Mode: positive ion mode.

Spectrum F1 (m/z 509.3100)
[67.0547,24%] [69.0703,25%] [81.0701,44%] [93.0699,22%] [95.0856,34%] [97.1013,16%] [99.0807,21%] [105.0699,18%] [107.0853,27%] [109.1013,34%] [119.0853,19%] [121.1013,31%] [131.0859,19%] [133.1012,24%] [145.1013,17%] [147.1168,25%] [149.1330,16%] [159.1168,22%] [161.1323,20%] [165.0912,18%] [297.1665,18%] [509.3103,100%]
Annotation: Fragments with one fitting formula: 161.1323 C12H17+, 159.1168 C12H15+, 149.1330 C11H17+, 147.1168 C11H15+, 145.1013 C11H13+, 131.0859 C10H11+, 119.0853 C9H11+, 109.1013 C8H13+, 107.0853 C8H11+, 105.0699 C8H9+, 99.0807 C6H11O+, 97.1013 C7H13+, 95.0856 C7H11+, 93.0699 C7H9+, 81.0701 C6H9+, 69.0703 C5H9+, 67.0547 C5H7+. Observed at 4.3 min.

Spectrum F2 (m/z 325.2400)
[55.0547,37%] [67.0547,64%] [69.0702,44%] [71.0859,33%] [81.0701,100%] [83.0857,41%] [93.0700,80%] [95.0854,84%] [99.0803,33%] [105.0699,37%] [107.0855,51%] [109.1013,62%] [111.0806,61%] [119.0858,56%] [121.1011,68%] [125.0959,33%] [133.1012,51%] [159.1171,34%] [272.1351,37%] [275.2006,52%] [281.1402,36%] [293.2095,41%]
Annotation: Fragments with one fitting formula: 119.0858 C9H11+, 109.1013 C8H13+, 107.0855 C8H11+, 105.0699 C8H9+, 95.0854 C7H11+, 93.0700 C7H9+, 83.0857 C6H11+, 81.0701 C6H9+, 71.0859 C5H11+, 69.0702 C5H9+, 67.0547 C5H7+, 55.0547 C4H7+. Observed at 4.3 min.

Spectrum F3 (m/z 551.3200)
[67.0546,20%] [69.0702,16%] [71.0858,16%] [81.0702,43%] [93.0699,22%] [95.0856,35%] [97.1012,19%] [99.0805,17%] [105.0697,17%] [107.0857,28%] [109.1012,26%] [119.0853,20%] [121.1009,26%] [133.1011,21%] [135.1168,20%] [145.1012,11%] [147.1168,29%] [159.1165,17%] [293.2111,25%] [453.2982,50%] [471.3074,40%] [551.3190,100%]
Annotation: Fragments with one fitting formula: 159.1165 C12H15+, 147.1168 C11H15+, 145.1012 C11H13+, 135.1168 C10H15+, 119.0853 C9H11+, 109.1012 C8H13+, 107.0857 C8H11+, 105.0697 C8H9+, 97.1012 C7H13+, 95.0856 C7H11+, 93.0699 C7H9+, 81.0702 C6H9+, 71.0858 C5H11+, 69.0702 C5H9+, 67.0546 C5H7+. Observed at 4.3 min.

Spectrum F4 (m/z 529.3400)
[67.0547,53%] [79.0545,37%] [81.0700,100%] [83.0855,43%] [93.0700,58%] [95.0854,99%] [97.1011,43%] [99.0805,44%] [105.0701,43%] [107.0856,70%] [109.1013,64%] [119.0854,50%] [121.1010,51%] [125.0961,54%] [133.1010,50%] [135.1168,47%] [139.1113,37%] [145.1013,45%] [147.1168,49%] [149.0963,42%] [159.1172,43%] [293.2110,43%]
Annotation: Fragments with one fitting formula: 159.1172 C12H15+, 147.1168 C11H15+, 145.1013 C11H13+, 135.1168 C10H15+, 119.0854 C9H11+, 109.1013 C8H13+, 107.0856 C8H11+, 105.0701 C8H9+, 97.1011 C7H13+, 95.0854 C7H11+, 93.0700 C7H9+, 83.0855 C6H11+, 81.0700 C6H9+, 79.0545 C6H7+, 67.0547 C5H7+. Observed at 4.3 min.

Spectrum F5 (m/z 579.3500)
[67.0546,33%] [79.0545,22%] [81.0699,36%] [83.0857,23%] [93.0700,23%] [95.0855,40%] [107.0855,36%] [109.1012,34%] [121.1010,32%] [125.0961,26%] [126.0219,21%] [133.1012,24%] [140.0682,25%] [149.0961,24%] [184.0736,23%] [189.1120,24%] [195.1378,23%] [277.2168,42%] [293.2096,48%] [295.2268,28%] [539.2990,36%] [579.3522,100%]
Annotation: Fragments with one fitting formula: 109.1012 C8H13+, 107.0855 C8H11+, 95.0855 C7H11+, 93.0700 C7H9+, 83.0857 C6H11+, 81.0699 C6H9+, 79.0545 C6H7+, 67.0546 C5H7+. Observed at 4.3 min.

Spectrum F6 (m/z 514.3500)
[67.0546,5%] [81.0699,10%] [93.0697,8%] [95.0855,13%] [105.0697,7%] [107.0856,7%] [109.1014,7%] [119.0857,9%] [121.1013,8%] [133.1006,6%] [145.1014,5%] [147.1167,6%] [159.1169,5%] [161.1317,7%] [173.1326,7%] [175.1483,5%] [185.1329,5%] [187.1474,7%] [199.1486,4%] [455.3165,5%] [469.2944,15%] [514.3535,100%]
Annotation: Precursor loses C2H7N to 469.2944. Fragments with one fitting formula: 173.1326 C13H17+, 161.1317 C12H17+, 159.1169 C12H15+, 147.1167 C11H15+, 145.1014 C11H13+, 119.0857 C9H11+, 109.1014 C8H13+, 107.0856 C8H11+, 105.0697 C8H9+, 95.0855 C7H11+, 93.0697 C7H9+, 81.0699 C6H9+, 67.0546 C5H7+. Candidate ion formulas, none certain: C31H48NO5+, score 0.23. Observed at 4.4 min.

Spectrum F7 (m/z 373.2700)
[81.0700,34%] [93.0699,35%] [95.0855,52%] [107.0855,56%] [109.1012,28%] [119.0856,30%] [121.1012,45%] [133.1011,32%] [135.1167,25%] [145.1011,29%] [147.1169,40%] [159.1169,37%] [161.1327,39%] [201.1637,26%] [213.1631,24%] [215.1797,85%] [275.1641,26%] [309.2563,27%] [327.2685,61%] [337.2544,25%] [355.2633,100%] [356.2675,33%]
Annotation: Tentative composition C24H37O3+. Observed at 4.4 min.
Peaks:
  81.0700 = C6H9+
  93.0699 = C7H9+
  95.0855 = C7H11+
  107.0855 = C8H11+
  109.1012 = C8H13+
  119.0856 = C9H11+
  135.1167 = C10H15+
  145.1011 = C11H13+
  147.1169 = C11H15+
  159.1169 = C12H15+
  161.1327 = C12H17+
  201.1637 = C15H21+
  213.1631 = C16H21+
  215.1797 = C16H23+
  275.1641 = C17H23O3+ (C7H14 lost)
  309.2563 = C23H33+ (CH2O2 + H2O lost)
  327.2685 = C23H35O+ (CH2O2 lost)
  337.2544 = C24H33O+ (2 H2O lost)
  355.2633 = C24H35O2+ (H2O lost)

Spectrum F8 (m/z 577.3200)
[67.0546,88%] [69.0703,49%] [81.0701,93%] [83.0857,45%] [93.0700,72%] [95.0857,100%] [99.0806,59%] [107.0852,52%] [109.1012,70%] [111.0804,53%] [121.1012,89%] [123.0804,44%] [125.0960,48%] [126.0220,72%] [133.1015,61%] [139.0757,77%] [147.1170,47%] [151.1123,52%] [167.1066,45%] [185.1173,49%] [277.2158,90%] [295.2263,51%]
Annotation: Fragments with one fitting formula: 151.1123 C10H15O+, 147.1170 C11H15+, 109.1012 C8H13+, 107.0852 C8H11+, 95.0857 C7H11+, 93.0700 C7H9+, 83.0857 C6H11+, 81.0701 C6H9+, 69.0703 C5H9+, 67.0546 C5H7+. Observed at 4.4 min.

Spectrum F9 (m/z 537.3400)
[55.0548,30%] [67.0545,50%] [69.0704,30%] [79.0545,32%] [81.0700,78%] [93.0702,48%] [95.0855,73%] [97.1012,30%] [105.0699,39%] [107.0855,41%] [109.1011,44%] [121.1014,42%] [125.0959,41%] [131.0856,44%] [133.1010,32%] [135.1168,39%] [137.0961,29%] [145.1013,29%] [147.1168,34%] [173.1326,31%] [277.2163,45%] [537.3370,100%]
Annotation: Fragments with one fitting formula: 173.1326 C13H17+, 147.1168 C11H15+, 145.1013 C11H13+, 135.1168 C10H15+, 131.0856 C10H11+, 109.1011 C8H13+, 107.0855 C8H11+, 105.0699 C8H9+, 97.1012 C7H13+, 95.0855 C7H11+, 93.0702 C7H9+, 81.0700 C6H9+, 79.0545 C6H7+, 69.0704 C5H9+, 67.0545 C5H7+, 55.0548 C4H7+. Observed at 4.4 min.

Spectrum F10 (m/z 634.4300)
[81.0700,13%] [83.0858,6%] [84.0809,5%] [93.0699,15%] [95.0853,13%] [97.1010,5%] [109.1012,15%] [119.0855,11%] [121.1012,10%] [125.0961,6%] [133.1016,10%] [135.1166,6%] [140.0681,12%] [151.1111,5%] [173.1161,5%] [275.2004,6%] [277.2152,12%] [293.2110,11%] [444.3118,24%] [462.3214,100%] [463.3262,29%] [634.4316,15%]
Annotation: Fragments with one fitting formula: 135.1166 C10H15+, 119.0855 C9H11+, 109.1012 C8H13+, 97.1010 C7H13+, 95.0853 C7H11+, 93.0699 C7H9+, 84.0809 C5H10N+, 83.0858 C6H11+, 81.0700 C6H9+. Candidate ion formulas, none certain: C36H60NO8+, score 0.47. Observed at 4.5 min.

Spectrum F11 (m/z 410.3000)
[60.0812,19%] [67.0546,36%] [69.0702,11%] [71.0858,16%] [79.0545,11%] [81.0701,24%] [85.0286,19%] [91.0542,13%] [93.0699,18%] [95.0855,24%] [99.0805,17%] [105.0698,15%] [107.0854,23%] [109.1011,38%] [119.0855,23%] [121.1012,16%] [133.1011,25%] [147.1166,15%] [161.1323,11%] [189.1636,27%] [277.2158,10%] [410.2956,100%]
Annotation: Fragments with one fitting formula: 161.1323 C12H17+, 147.1166 C11H15+, 119.0855 C9H11+, 109.1011 C8H13+, 107.0854 C8H11+, 105.0698 C8H9+, 95.0855 C7H11+, 93.0699 C7H9+, 91.0542 C7H7+, 85.0286 C4H5O2+, 81.0701 C6H9+, 79.0545 C6H7+, 71.0858 C5H11+, 69.0702 C5H9+, 67.0546 C5H7+, 60.0812 C3H10N+. Commonly read as 91.0542 (benzyl or tropylium), 85.0286 (the acylcarnitine marker), though other structures fit. Candidate ion formulas, none certain: C22H40N3O4+, score 0.40. Observed at 4.5 min.

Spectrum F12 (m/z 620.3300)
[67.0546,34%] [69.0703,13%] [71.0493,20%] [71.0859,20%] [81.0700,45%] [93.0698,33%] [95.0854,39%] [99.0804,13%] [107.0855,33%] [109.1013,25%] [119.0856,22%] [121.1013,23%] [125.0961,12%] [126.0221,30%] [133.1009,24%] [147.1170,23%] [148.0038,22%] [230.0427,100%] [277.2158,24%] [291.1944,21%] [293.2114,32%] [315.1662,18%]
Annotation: Fragments with one fitting formula: 147.1170 C11H15+, 119.0856 C9H11+, 109.1013 C8H13+, 107.0855 C8H11+, 95.0854 C7H11+, 93.0698 C7H9+, 81.0700 C6H9+, 71.0859 C5H11+, 69.0703 C5H9+, 67.0546 C5H7+. Observed at 4.5 min.

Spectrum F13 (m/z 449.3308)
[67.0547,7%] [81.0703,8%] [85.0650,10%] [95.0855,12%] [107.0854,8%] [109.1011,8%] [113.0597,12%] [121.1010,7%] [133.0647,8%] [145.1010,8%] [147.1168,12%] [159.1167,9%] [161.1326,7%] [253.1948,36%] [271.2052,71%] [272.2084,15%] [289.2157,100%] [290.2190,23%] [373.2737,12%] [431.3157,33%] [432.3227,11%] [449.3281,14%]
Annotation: Fragments with one fitting formula: 161.1326 C12H17+, 159.1167 C12H15+, 147.1168 C11H15+, 145.1010 C11H13+, 109.1011 C8H13+, 107.0854 C8H11+, 95.0855 C7H11+, 85.0650 C5H9O+, 81.0703 C6H9+, 67.0547 C5H7+. Observed at 4.6 min.

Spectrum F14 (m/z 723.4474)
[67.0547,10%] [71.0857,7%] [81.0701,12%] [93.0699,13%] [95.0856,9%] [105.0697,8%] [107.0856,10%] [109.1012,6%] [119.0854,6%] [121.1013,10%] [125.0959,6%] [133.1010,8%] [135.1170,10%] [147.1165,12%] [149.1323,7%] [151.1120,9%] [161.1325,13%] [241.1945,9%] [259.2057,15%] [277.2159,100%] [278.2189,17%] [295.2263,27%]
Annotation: Fragments with one fitting formula: 161.1325 C12H17+, 151.1120 C10H15O+, 149.1323 C11H17+, 147.1165 C11H15+, 135.1170 C10H15+, 119.0854 C9H11+, 109.1012 C8H13+, 107.0856 C8H11+, 105.0697 C8H9+, 95.0856 C7H11+, 93.0699 C7H9+, 81.0701 C6H9+, 71.0857 C5H11+, 67.0547 C5H7+. Candidate ion formulas, none certain: C43H63O9+, score 0.19. Observed at 4.6 min.

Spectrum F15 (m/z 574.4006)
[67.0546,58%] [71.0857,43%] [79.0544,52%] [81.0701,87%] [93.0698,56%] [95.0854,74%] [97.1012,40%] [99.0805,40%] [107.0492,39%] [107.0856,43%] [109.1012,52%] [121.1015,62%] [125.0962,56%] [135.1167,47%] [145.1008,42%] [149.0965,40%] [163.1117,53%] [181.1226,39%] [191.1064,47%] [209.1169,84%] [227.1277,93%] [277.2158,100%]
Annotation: Fragments with one fitting formula: 149.0965 C10H13O+, 145.1008 C11H13+, 135.1167 C10H15+, 109.1012 C8H13+, 107.0856 C8H11+, 97.1012 C7H13+, 95.0854 C7H11+, 93.0698 C7H9+, 81.0701 C6H9+, 79.0544 C6H7+, 71.0857 C5H11+, 67.0546 C5H7+. Candidate ion formulas, none certain: C34H57NO4P+, score 0.18. Observed at 4.6 min.

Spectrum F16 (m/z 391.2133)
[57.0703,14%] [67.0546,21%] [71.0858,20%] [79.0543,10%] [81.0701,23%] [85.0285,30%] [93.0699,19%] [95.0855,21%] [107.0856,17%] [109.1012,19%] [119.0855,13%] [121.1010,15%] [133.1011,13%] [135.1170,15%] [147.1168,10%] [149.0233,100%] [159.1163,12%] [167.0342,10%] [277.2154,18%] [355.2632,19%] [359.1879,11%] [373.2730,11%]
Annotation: Precursor loses CH4O to 359.1879. Fragments with one fitting formula: 159.1163 C12H15+, 147.1168 C11H15+, 135.1170 C10H15+, 119.0855 C9H11+, 109.1012 C8H13+, 107.0856 C8H11+, 95.0855 C7H11+, 93.0699 C7H9+, 85.0285 C4H5O2+, 81.0701 C6H9+, 79.0543 C6H7+, 71.0858 C5H11+, 67.0546 C5H7+, 57.0703 C4H9+. Candidate ion formulas, none certain: C22H31O6+, score 0.14. Observed at 4.6 min.

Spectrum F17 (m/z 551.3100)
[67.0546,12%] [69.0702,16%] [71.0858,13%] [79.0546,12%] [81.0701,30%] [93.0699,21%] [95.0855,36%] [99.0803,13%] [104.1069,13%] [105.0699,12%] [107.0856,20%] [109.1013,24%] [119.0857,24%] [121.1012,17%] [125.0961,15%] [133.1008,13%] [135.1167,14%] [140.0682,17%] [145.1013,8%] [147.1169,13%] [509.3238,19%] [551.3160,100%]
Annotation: Fragments with one fitting formula: 147.1169 C11H15+, 145.1013 C11H13+, 135.1167 C10H15+, 119.0857 C9H11+, 109.1013 C8H13+, 107.0856 C8H11+, 105.0699 C8H9+, 104.1069 C5H14NO+, 95.0855 C7H11+, 93.0699 C7H9+, 81.0701 C6H9+, 79.0546 C6H7+, 71.0858 C5H11+, 69.0702 C5H9+, 67.0546 C5H7+. Commonly read as 104.1069 (choline), though other structures fit. Candidate ion formulas, none certain: C32H43N2O6+, score 0.10. Observed at 4.7 min.

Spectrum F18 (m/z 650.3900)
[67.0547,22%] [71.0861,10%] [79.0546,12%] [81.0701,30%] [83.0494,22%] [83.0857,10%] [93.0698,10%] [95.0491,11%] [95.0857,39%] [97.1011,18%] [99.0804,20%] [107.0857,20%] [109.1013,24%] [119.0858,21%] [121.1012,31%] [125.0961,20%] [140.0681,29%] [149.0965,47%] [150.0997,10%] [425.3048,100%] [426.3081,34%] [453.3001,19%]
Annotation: The ion is C35H56NO10+. This scan alone may not settle the call. Observed at 4.7 min.
Peaks:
  67.0547 = C5H7+
  71.0861 = C5H11+
  79.0546 = C6H7+
  81.0701 = C6H9+
  83.0494 = C5H7O+
  83.0857 = C6H11+
  93.0698 = C7H9+
  95.0491 = C6H7O+
  95.0857 = C7H11+
  97.1011 = C7H13+
  99.0804 = C6H11O+
  107.0857 = C8H11+
  109.1013 = C8H13+
  119.0858 = C9H11+
  125.0961 = C8H13O+
  149.0965 = C10H13O+
  425.3048 = C28H41O3+
  453.3001 = C29H41O4+

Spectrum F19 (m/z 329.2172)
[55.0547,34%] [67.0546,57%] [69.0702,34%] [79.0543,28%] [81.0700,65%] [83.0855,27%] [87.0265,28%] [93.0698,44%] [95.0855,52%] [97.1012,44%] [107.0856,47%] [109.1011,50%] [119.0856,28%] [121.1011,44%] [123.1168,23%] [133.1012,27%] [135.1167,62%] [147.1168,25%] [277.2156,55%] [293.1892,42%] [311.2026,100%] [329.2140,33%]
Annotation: Fragments with one fitting formula: 123.1168 C9H15+, 119.0856 C9H11+, 109.1011 C8H13+, 107.0856 C8H11+, 97.1012 C7H13+, 95.0855 C7H11+, 93.0698 C7H9+, 83.0855 C6H11+, 81.0700 C6H9+, 79.0543 C6H7+, 69.0702 C5H9+, 67.0546 C5H7+, 55.0547 C4H7+. Observed at 4.8 min.

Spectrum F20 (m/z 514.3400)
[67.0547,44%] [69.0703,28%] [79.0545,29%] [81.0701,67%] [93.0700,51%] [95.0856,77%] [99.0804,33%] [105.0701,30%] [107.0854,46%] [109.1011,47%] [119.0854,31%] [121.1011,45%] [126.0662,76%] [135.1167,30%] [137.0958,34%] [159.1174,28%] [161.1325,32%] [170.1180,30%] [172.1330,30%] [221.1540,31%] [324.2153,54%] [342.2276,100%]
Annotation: Fragments with one fitting formula: 170.1180 C9H16NO2+, 161.1325 C12H17+, 159.1174 C12H15+, 135.1167 C10H15+, 119.0854 C9H11+, 109.1011 C8H13+, 107.0854 C8H11+, 105.0701 C8H9+, 95.0856 C7H11+, 93.0700 C7H9+, 81.0701 C6H9+, 79.0545 C6H7+, 69.0703 C5H9+, 67.0547 C5H7+. Observed at 4.8 min.

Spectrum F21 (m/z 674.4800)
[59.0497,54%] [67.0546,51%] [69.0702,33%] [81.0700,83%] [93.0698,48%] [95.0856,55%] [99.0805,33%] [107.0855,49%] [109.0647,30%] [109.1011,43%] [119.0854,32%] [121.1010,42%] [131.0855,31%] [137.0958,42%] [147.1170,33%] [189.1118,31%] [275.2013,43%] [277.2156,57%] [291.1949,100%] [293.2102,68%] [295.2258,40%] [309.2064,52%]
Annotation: Fragments with one fitting formula: 147.1170 C11H15+, 131.0855 C10H11+, 119.0854 C9H11+, 109.1011 C8H13+, 107.0855 C8H11+, 95.0856 C7H11+, 93.0698 C7H9+, 81.0700 C6H9+, 69.0702 C5H9+, 67.0546 C5H7+, 59.0497 C3H7O+. Candidate ion formulas, none certain: C36H68NO10+, score 0.15. Observed at 4.8 min.

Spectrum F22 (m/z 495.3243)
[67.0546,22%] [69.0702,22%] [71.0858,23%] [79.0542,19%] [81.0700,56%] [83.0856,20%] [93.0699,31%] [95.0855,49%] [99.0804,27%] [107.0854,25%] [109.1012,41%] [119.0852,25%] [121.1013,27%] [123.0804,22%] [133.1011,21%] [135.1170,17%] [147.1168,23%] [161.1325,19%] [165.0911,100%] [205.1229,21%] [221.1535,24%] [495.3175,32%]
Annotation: Fragments with one fitting formula: 161.1325 C12H17+, 147.1168 C11H15+, 135.1170 C10H15+, 119.0852 C9H11+, 109.1012 C8H13+, 107.0854 C8H11+, 95.0855 C7H11+, 93.0699 C7H9+, 83.0856 C6H11+, 81.0700 C6H9+, 79.0542 C6H7+, 71.0858 C5H11+, 69.0702 C5H9+, 67.0546 C5H7+. Candidate ion formulas, none certain: C27H47N2O4S+, score 0.34; C35H43O2+, score 0.22. Observed at 4.8 min.

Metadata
Species: Mus musculus
Acquired on: Q Exactive
Preparation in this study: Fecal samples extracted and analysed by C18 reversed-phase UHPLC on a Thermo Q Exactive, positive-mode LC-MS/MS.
Sample: treatment: sleep disruption; medium: regular chow diet; strain: C57BL/6N; material: feces; time: before sleep disruption; latitude and longitude as deposited: 42.06 N, 87.67 W; method: C18 RP UHPLC, Q Exactive, positive mode
Project: ONR MouseStudy
Keywords: Sleep Disruption
